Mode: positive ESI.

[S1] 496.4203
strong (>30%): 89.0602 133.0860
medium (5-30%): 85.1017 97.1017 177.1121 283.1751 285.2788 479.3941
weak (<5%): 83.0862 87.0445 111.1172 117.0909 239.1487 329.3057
Tentatively 3,6,9,12,15,18-Hexaoxadotriacontan-1-ol, CCCCCCCCCCCCCCOCCOCCOCCOCCOCCOCCO or a related isomer (C26H54O7, [M+NH4]+). Likely class: Organooxygen compounds. Observed at 677 s.
Peak formulas, by exact mass: m/z 479.3941 C26H55O7+; m/z 283.1751 C12H27O7+; m/z 97.1017 C7H13+; m/z 85.1017 C6H13+; m/z 83.0862 C6H11+
Candidates for C26H54O7 [M+NH4]+, with the chance of each: 3,6,9,12,15,18-Hexaoxadotriacontan-1-ol, CCCCCCCCCCCCCCOCCOCCOCCOCCOCCOCCO, p=59%; none of these, p=41%

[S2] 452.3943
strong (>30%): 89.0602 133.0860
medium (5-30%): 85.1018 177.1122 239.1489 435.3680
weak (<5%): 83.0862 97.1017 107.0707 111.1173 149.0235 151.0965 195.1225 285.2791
Tentatively CCCCCCCCCCCCCCOCCOCCOCCOCCOCCO or a related isomer (C24H50O6, [M+NH4]+). Likely class: Organooxygen compounds. Observed at 678 s.
Peak formulas, by exact mass: m/z 435.3680 C24H51O6+; m/z 239.1489 C10H23O6+; m/z 151.0965 C6H15O4+; m/z 97.1017 C7H13+; m/z 85.1018 C6H13+
Candidates for C24H50O6 [M+NH4]+, with the chance of each: CCCCCCCCCCCCCCOCCOCCOCCOCCOCCO, p=55%; none of these, p=45%

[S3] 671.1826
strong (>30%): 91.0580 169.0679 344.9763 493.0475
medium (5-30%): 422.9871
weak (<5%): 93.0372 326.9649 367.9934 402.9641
Not annotated. Observed at 678 s.

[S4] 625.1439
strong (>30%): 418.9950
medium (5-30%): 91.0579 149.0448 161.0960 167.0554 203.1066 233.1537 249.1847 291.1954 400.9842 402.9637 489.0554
Fragments with one fitting formula: 161.0960 C11H13O+, 149.0448 C5H9O5+. Observed at 678 s.

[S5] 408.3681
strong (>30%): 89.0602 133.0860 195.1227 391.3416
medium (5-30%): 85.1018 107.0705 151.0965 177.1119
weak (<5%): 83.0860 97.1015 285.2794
Tentatively 2-[2-[2-(2-tetradecoxyethoxy)ethoxy]ethoxy]ethanol, CCCCCCCCCCCCCCOCCOCCOCCOCCO or a related isomer (C22H46O5, [M+NH4]+). Likely class: Organooxygen compounds. Observed at 678 s.
Peak formulas, by exact mass: m/z 391.3416 C22H47O5+; m/z 195.1227 C8H19O5+; m/z 151.0965 C6H15O4+; m/z 107.0705 C4H11O3+; m/z 85.1018 C6H13+
Candidates for C22H46O5 [M+NH4]+, with the chance of each: 2-[2-[2-(2-tetradecoxyethoxy)ethoxy]ethoxy]ethanol, CCCCCCCCCCCCCCOCCOCCOCCOCCO, p=69%; none of these, p=31%

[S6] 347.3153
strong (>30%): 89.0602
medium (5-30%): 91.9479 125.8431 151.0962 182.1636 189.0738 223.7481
Ion formula probably C20H43O4+. Likely class: Organooxygen compounds. Observed at 680 s.
Peak formulas, by exact mass: m/z 151.0962 C6H15O4+
Candidates for C20H42O4 [M+H]+, with the chance of each: 2-[2-(2-tetradecoxyethoxy)ethoxy]ethanol, CCCCCCCCCCCCCCOCCOCCOCCO, p=42%; none of these, p=58%

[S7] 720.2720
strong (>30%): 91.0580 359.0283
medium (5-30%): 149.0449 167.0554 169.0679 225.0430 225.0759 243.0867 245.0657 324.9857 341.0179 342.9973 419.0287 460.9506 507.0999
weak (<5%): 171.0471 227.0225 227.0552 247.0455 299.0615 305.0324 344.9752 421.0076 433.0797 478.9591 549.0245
Reads as siloxane background ion. Observed at 681 s.

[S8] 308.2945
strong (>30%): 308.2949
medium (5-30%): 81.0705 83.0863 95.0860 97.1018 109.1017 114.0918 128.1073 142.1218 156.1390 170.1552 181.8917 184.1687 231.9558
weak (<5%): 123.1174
C20H38NO+; most likely C20H37NO as [M+H]+. No structure assigned. Observed at 682 s.
Peak formulas, by exact mass: m/z 308.2949 precursor; m/z 170.1552 C10H20NO+; m/z 156.1390 C9H18NO+; m/z 128.1073 C7H14NO+; m/z 123.1174 C9H15+; m/z 114.0918 C6H12NO+; m/z 109.1017 C8H13+; m/z 97.1018 C7H13+; m/z 95.0860 C7H11+; m/z 83.0863 C6H11+; m/z 81.0705 C6H9+

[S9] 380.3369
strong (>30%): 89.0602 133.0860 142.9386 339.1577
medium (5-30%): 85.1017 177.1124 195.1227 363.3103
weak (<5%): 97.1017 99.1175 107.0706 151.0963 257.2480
Ion formula C20H46NO5+; adduct and structure open. Observed at 682 s.
Peak formulas, by exact mass: m/z 363.3103 C20H43O5+; m/z 195.1227 C8H19O5+; m/z 151.0963 C6H15O4+; m/z 85.1017 C6H13+

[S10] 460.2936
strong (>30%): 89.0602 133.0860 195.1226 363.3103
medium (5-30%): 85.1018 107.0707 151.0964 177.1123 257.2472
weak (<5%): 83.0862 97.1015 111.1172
Likely CCCCCCCCCCCCOCCOCCOCCOCCOS(=O)(=O)O or a close isomer (C20H42O8S, [M+NH4]+). Observed at 684 s.
Peak formulas, by exact mass: m/z 363.3103 C20H43O5+; m/z 257.2472 C16H33O2+; m/z 195.1226 C8H19O5+; m/z 177.1123 C8H17O4+; m/z 151.0964 C6H15O4+; m/z 133.0860 C6H13O3+; m/z 107.0707 C4H11O3+; m/z 89.0602 C4H9O2+; m/z 85.1018 C6H13+
Candidates for C20H42O8S [M+NH4]+, with the chance of each: CCCCCCCCCCCCOCCOCCOCCOCCOS(=O)(=O)O, p=75%; none of these, p=25%

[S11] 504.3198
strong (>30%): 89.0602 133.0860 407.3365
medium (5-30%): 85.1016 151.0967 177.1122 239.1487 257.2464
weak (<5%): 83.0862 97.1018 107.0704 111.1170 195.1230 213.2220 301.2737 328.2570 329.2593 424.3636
Likely C12-alkyl-5-ethoxy-sulfate, CCCCCCCCCCCCOCCOCCOCCOCCOCCOS(=O)(=O)O or a close isomer (C22H46O9S, [M+NH4]+). Likely class: Organic sulfuric acids and derivatives. Observed at 686 s.
Peak formulas, by exact mass: m/z 407.3365 C22H47O6+; m/z 301.2737 C18H37O3+; m/z 239.1487 C10H23O6+; m/z 195.1230 C8H19O5+; m/z 177.1122 C8H17O4+; m/z 151.0967 C6H15O4+; m/z 133.0860 C6H13O3+; m/z 89.0602 C4H9O2+; m/z 85.1016 C6H13+
Candidates for C22H46O9S [M+NH4]+, with the chance of each: C12-alkyl-5-ethoxy-sulfate, CCCCCCCCCCCCOCCOCCOCCOCCOCCOS(=O)(=O)O, p=74%; none of these, p=26%

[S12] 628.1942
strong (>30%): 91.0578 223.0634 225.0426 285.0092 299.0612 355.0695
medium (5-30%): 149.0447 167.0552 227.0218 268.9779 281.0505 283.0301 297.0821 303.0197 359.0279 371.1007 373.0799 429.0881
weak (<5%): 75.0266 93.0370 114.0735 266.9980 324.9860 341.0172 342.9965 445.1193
Reads as siloxane background ion. Observed at 686 s.

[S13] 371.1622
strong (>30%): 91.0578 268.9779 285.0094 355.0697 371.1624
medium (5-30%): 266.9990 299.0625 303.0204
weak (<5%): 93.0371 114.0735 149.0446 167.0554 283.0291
Reads as siloxane background ion. Observed at 687 s.

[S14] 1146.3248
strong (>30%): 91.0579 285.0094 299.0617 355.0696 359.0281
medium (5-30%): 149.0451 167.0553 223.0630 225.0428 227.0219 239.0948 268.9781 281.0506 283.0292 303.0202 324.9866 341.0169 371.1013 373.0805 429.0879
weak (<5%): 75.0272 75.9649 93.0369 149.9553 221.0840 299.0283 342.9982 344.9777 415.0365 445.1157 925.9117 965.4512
Reads as siloxane background ion. Observed at 690 s.

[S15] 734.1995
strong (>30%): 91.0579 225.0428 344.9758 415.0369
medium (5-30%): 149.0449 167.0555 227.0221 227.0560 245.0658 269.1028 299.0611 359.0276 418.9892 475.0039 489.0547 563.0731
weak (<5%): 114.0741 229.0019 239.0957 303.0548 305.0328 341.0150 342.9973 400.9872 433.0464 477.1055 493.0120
Reads as siloxane background ion. Observed at 690 s.

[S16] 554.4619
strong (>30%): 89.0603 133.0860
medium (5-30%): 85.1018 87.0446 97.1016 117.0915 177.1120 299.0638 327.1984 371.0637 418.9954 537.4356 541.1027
Tentatively CCCCCCCCCCCCCCCOCCOCCOCCOCCOCCOCCOCCO or a related isomer (C29H60O8, [M+NH4]+). Likely class: Organooxygen compounds. Observed at 691 s.
Peak formulas, by exact mass: m/z 537.4356 C29H61O8+; m/z 117.0915 C6H13O2+; m/z 97.1016 C7H13+; m/z 87.0446 C4H7O2+; m/z 85.1018 C6H13+
Candidates for C29H60O8 [M+NH4]+, with the chance of each: CCCCCCCCCCCCCCCOCCOCCOCCOCCOCCOCCOCCO, p=42%; none of these, p=58%

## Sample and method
Source given for the study: environmental samples
Acquired on: Q Exactive
Sample metadata: material: seawater dissolved organic matter; setting: reef; method: C18 reverse phase, Q Exactive; extract: solid phase extraction (PPL), methanol elution; depth (m): 10
Study: DOM samples from Aruba 2019
Tags: dissolved organic matter
Repository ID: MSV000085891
